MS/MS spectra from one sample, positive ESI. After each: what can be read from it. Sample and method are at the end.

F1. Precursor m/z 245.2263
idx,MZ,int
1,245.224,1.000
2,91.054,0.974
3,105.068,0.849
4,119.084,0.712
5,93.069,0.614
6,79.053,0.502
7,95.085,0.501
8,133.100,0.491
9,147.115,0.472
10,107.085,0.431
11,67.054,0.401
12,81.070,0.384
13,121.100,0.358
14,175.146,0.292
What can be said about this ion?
Small ions: 67.054 C5H7+. tR 505 s.

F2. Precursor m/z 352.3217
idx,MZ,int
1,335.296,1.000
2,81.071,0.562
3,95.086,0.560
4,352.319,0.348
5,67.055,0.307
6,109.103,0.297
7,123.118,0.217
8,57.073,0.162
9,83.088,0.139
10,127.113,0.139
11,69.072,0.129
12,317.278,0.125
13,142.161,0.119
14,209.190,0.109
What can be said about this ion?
C22H42NO2+; most likely C22H38O2 as [M+NH4]+. No structure assigned. Confidence 0.89. tR 490 s.
Fragment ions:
67.055 C5H7+
81.071 C6H9+
95.086 C7H11+
109.103 C8H13+
123.118 C9H15+
127.113 C8H15O+
209.190 C14H25O+ loss of C8H17NO
335.296 C22H39O2+ loss of NH3
352.319 precursor

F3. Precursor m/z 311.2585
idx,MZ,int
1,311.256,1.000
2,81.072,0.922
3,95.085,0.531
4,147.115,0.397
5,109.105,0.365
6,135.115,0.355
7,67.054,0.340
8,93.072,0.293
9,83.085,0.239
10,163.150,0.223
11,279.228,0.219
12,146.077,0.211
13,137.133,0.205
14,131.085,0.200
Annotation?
C19H35O3+; most likely C19H34O3 as [M+H]+. No structure assigned. Confidence 0.71. tR 485 s.
Chance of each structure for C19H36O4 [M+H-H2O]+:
Avocadene 1-acetate, C=CCCCCCCCCCCCC(O)CC(O)COC(C)=O 0.14
none of these 0.86
Fragment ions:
67.054 C5H7+
81.072 C6H9+
83.085 C6H11+
95.085 C7H11+
131.085 C10H11+ loss of C9H24O3
137.133 C10H17+ loss of C9H18O3
311.256 precursor

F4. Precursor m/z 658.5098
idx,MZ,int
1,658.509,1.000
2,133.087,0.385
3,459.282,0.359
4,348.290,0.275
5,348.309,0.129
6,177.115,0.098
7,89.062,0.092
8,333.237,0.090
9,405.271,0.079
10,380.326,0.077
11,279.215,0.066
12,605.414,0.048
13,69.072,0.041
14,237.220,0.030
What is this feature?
Best ion formula, uncertain: C33H72NO11+. This scan alone may not settle the call. Confidence 0.69. tR 487 s.
Fragment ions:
89.062 C4H9O2+
133.087 C6H13O3+
237.220 C16H29O+
348.290 C22H38NO2+
348.309 C19H42NO4+
459.282 C20H43O11+ loss of C13H29N
658.509 precursor

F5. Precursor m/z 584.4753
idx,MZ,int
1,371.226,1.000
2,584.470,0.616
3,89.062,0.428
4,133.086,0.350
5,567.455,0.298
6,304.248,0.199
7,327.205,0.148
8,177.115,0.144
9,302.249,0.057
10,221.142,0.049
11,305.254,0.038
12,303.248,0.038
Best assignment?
C30H66NO9+; most likely C30H62O9 as [M+NH4]+. No structure assigned. Confidence 0.80. tR 512 s.
Chance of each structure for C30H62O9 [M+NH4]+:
CCCCCCCCCCCCCCOCCOCCOCCOCCOCCOCCOCCOCCO 0.43
CCCCCCCCCCCCC(C)OCCOCCOCCOCCOCCOCCOCCOCCO (in silico) 0.05
none of these 0.52
Fragment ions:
133.086 C6H13O3+
302.249 C20H32NO+
304.248 C16H34NO4+
327.205 C14H31O8+
371.226 C16H35O9+
584.470 precursor

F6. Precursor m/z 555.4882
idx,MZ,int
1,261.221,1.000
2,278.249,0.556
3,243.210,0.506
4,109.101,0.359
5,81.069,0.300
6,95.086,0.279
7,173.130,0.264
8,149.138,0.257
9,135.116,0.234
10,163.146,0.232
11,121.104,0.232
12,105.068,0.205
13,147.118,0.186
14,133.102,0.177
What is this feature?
Best ion formula, uncertain: C36H63N2O2+. Confidence 0.79. tR 482 s.
Fragment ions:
81.069 C6H9+
95.086 C7H11+
105.068 C3H9N2O2+
109.101 C8H13+
133.102 C10H13+
135.116 C10H15+
147.118 C11H15+
163.146 C7H19N2O2+
173.130 C8H17N2O2+
261.221 C18H29O+
278.249 C18H32NO+

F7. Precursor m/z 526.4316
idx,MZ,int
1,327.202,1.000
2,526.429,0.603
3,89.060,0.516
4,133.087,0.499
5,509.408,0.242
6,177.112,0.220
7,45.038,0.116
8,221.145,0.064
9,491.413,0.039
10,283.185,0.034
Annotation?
C27H60NO8+; most likely C27H56O8 as [M+NH4]+. No structure assigned. Confidence 0.89. tR 493 s.
Fragment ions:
327.202 C14H31O8+ loss of C13H29N
509.408 C27H57O8+ loss of NH3
526.429 precursor

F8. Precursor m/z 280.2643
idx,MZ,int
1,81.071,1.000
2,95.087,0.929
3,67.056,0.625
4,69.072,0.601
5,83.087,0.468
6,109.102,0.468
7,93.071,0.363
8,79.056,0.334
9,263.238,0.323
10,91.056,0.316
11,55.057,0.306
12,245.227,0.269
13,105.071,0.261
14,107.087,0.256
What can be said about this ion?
The ion is C18H34NO+. Class: Fatty Acyls. Confidence 1.00. tR 499 s.
Fragment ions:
79.056 C6H7+
81.071 C6H9+ loss of C12H25NO
83.087 C6H11+ loss of C12H23NO
91.056 C7H7+ loss of C11H27NO
93.071 C7H9+ loss of C11H25NO
95.087 C7H11+ loss of C11H23NO
105.071 C8H9+ loss of C10H25NO
107.087 C8H11+ loss of C10H23NO
109.102 C8H13+ loss of C10H21NO
245.227 C18H29+ loss of H2O + NH3
263.238 C18H31O+ loss of NH3

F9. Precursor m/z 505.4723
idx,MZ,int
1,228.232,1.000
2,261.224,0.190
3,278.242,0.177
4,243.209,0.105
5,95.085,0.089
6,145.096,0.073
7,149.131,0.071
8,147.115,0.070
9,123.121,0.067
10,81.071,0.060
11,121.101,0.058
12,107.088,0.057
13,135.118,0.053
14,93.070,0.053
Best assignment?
Best ion formula, uncertain: C32H61N2O2+. Confidence 0.68. tR 480 s.
Chance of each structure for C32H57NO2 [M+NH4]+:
CCC=CCC=CCC=CCCCCCCCC(=O)NC(=O)CCCCCCCCCCCCC (in silico) 0.20
none of these 0.80
Fragment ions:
81.071 C6H9+
93.070 C7H9+
95.085 C7H11+
121.101 C9H13+
135.118 C10H15+
228.232 C14H30NO+
261.224 C18H29O+

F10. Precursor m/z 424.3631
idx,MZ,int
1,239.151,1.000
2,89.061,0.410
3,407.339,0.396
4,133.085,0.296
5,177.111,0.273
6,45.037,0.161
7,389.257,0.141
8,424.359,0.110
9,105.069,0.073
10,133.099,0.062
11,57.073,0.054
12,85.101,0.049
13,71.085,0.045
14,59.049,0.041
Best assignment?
Likely Laureth-5, CCCCCCCCCCCCOCCOCCOCCOCCOCCO or a close isomer (C22H46O6, [M+NH4]+). Class: Organooxygen compounds. Confidence 0.72. tR 479 s.
Chance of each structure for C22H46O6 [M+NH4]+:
Laureth-5, CCCCCCCCCCCCOCCOCCOCCOCCOCCO 0.45
CCCCCCCCCCC(C)OCCOCCOCCOCCOCCO 0.17
CCCCCCCCCC(CC)OCCOCCOCCOCCOCCO 0.09
CCCCCCCC(CCCC)OCCOCCOCCOCCOCCO 0.04
none of these 0.25
Fragment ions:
59.049 C3H7O+
71.085 C5H11+
85.101 C6H13+
239.151 C10H23O6+ loss of C12H27N
407.339 C22H47O6+ loss of NH3

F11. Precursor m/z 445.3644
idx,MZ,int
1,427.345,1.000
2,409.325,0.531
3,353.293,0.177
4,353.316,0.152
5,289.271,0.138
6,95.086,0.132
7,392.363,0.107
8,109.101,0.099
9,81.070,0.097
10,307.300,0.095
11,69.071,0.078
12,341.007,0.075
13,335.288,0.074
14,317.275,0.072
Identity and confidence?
Small ions: 69.071 C5H9+. tR 511 s.

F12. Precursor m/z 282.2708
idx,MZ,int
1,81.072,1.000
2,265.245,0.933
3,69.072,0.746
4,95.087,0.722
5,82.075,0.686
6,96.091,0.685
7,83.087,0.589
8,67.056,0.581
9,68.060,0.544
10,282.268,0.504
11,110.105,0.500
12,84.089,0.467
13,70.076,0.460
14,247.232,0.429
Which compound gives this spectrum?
Best ion formula, uncertain: C18H34NO+. What was isolated is the M+2 isotope of that ion. tR 504 s.

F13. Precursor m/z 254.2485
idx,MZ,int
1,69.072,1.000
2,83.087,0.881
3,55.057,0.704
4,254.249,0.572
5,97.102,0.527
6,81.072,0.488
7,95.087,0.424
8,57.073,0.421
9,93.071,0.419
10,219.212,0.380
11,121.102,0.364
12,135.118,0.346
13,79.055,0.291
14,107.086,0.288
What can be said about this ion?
The ion is C16H32NO+. Confidence 1.00. tR 494 s.
Fragment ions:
79.055 C6H7+ loss of C10H25NO
81.072 C6H9+ loss of C10H23NO
83.087 C6H11+ loss of C10H21NO
93.071 C7H9+ loss of C9H23NO
95.087 C7H11+ loss of C9H21NO
97.102 C7H13+ loss of C9H19NO
107.086 C8H11+ loss of C8H21NO
121.102 C9H13+ loss of C7H19NO
135.118 C10H15+ loss of C6H17NO
219.212 C16H27+ loss of H2O + NH3
254.249 precursor

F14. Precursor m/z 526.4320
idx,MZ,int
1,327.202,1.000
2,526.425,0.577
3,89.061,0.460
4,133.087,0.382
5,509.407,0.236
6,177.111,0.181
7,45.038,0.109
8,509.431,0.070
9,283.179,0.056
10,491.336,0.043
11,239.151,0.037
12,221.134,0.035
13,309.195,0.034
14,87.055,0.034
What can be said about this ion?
Losses from the precursor: NH3 to 509.407. Small ions: 89.061 C4H9O2+. Commonly read as 89.061 (polyethylene glycol unit), though other structures fit. tR 496 s.

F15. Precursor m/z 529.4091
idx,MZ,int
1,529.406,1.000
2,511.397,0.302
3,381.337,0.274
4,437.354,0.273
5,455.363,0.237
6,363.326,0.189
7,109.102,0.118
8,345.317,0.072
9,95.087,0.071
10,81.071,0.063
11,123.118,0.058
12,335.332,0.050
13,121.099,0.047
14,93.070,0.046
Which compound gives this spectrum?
C30H57O7+; most likely C30H56O7 as [M+H]+. No structure assigned. This scan alone may not settle the call. Confidence 0.73. tR 511 s.
Fragment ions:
81.071 C6H9+
93.070 C7H9+
95.087 C7H11+
109.102 C8H13+
123.118 C9H15+
335.332 C23H43O+ loss of C7H14O6
363.326 C24H43O2+ loss of C6H14O5
381.337 C24H45O3+ loss of C6H12O4
511.397 C30H55O6+ loss of H2O
529.406 precursor

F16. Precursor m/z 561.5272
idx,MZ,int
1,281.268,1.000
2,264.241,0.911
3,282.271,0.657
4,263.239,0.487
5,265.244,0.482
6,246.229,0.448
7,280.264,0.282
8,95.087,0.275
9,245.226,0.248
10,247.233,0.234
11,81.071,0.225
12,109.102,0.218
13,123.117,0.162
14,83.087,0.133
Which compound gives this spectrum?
The ion at 281.268 would be the monomer if this is a proton-bound dimer. Small ions: 109.102 C8H13+, 95.087 C7H11+, 83.087 C6H11+, 81.071 C6H9+. tR 503 s.

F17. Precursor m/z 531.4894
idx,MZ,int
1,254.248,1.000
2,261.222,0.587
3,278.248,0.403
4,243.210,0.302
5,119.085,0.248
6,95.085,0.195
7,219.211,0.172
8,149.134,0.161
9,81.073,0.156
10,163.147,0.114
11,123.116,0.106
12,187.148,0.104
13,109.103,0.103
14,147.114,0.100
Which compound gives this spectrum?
Small ions: 149.134 C11H17+, 109.103 C8H13+. Formula candidates: C34H63N2O2+, score 0.43. tR 486 s.

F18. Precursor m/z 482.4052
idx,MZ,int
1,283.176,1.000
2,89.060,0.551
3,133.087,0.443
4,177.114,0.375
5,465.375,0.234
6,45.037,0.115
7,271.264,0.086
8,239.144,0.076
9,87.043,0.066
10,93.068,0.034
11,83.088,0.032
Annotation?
C25H56NO7+; most likely C25H52O7 as [M+NH4]+. No structure assigned. Class: Organooxygen compounds. Confidence 0.90. tR 496 s.
Chance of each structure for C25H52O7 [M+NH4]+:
CCCCCCCCCCCCCOCCOCCOCCOCCOCCOCCO 0.28
CCCCCCCCCCCC(C)OCCOCCOCCOCCOCCOCCO (in silico) 0.06
none of these 0.66
Fragment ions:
87.043 C4H7O2+
283.176 C12H27O7+ loss of C13H29N

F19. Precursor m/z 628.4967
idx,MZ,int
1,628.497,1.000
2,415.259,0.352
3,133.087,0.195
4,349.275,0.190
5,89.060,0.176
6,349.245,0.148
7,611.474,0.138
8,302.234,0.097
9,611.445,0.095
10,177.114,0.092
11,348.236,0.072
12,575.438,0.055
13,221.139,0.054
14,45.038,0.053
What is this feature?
Best ion formula, uncertain: C32H70NO10+. This scan alone may not settle the call. tR 511 s.

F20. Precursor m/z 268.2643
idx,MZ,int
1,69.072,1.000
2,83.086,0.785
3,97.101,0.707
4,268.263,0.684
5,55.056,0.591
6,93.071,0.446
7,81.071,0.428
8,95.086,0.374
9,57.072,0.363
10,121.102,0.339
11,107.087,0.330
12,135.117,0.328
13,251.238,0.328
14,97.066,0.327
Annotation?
The ion is C17H34NO+. Class: Fatty Acyls. Confidence 1.00. tR 509 s.
Fragment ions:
81.071 C6H9+ loss of C11H25NO
83.086 C6H11+ loss of C11H23NO
93.071 C7H9+ loss of C10H25NO
95.086 C7H11+ loss of C10H23NO
97.066 C6H9O+ loss of C11H25N
97.101 C7H13+ loss of C10H21NO
107.087 C8H11+ loss of C9H23NO
121.102 C9H13+ loss of C8H21NO
135.117 C10H15+ loss of C7H19NO
251.238 C17H31O+ loss of NH3
268.263 precursor

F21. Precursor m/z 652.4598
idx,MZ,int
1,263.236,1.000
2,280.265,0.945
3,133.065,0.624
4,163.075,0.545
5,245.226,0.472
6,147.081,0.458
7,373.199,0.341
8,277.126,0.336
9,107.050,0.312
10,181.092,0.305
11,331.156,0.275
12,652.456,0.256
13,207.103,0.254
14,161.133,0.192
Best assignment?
Small ions: 161.133 C12H17+. tR 500 s.

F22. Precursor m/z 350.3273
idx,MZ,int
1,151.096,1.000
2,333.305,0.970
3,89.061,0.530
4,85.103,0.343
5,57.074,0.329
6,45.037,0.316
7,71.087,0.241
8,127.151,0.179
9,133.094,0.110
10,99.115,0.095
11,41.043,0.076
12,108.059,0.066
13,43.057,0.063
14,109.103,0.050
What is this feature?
The ion is C19H44NO4+. This scan alone may not settle the call. tR 485 s.

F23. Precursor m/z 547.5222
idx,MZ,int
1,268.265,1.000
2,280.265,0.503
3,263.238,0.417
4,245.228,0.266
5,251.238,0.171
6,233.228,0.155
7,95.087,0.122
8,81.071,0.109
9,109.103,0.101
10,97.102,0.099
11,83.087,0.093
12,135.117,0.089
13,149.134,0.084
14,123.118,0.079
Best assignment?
Small ions: 149.134 C11H17+, 135.117 C10H15+, 123.118 C9H15+, 97.102 C7H13+, 95.087 C7H11+, 83.087 C6H11+, 81.071 C6H9+. Formula candidates: C35H67N2O2+, score 0.47. tR 509 s.

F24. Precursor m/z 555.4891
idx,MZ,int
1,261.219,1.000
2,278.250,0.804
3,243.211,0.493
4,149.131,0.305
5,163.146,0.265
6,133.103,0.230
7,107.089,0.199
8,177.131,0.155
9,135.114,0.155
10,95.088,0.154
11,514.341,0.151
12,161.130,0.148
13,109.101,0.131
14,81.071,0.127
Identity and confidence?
Best ion formula, uncertain: C36H63N2O2+. Confidence 0.79. tR 485 s.
Fragment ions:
81.071 C6H9+
109.101 C8H13+
133.103 C10H13+
135.114 C5H15N2O2+
161.130 C7H17N2O2+
163.146 C7H19N2O2+
243.211 C18H27+
278.250 C18H32NO+

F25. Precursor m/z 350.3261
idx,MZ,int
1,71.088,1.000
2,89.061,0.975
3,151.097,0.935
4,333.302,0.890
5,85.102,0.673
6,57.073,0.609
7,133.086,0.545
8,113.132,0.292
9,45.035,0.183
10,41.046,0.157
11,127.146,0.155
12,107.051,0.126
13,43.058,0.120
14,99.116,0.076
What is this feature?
The ion is C19H44NO4+. Class: Organooxygen compounds. Confidence 1.00. tR 482 s.
Fragment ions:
85.102 C6H13+
99.116 C7H15+
113.132 C8H17+
151.097 C6H15O4+ loss of C13H29N
333.302 C19H41O4+ loss of NH3

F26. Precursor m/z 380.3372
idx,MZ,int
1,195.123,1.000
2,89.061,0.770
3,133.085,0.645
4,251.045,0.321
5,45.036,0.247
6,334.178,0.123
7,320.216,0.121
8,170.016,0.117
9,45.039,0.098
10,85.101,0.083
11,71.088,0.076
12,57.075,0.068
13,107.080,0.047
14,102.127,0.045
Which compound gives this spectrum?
Tentatively 3,6,9,12-Tetraoxatetracosan-1-ol, CCCCCCCCCCCCOCCOCCOCCOCCO or a related isomer (C20H42O5, [M+NH4]+). Class: Organooxygen compounds. Confidence 0.55. tR 480 s.
Chance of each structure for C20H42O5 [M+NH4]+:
3,6,9,12-Tetraoxatetracosan-1-ol, CCCCCCCCCCCCOCCOCCOCCOCCO 0.55
2-[2-[2-(2-dodecan-2-yloxyethoxy)ethoxy]ethoxy]ethanol, CCCCCCCCCCC(C)OCCOCCOCCOCCO 0.15
none of these 0.30
Fragment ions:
85.101 C6H13+
195.123 C8H19O5+ loss of C12H27N

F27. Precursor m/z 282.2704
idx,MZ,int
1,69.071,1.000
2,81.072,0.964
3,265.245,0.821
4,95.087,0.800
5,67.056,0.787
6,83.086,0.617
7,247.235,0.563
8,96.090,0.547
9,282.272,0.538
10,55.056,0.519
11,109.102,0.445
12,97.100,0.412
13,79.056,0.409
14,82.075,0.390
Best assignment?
Best ion formula, uncertain: C18H34NO+. What was isolated is the M+2 isotope of that ion. tR 499 s.

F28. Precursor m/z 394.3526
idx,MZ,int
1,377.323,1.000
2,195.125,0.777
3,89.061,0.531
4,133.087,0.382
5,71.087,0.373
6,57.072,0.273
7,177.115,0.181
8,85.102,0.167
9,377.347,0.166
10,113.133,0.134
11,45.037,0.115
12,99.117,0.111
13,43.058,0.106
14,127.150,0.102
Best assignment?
Best ion formula, uncertain: C21H48NO5+. This scan alone may not settle the call. tR 478 s.

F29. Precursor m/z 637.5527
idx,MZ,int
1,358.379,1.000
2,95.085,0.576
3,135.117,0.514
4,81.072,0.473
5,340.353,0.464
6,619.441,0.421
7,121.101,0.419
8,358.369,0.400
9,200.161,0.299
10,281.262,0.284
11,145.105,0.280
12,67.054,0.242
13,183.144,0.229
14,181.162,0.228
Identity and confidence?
Best ion formula, uncertain: C38H73N2O5+. This scan alone may not settle the call. tR 505 s.

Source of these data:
Source given for the study: unidentified soil organisms
Mass spectrometer: TripleTOF 5600
Method: positive mode, TripleTOF 5600
Material: soil
Project: Nitrogen deposition soil samples
Accession: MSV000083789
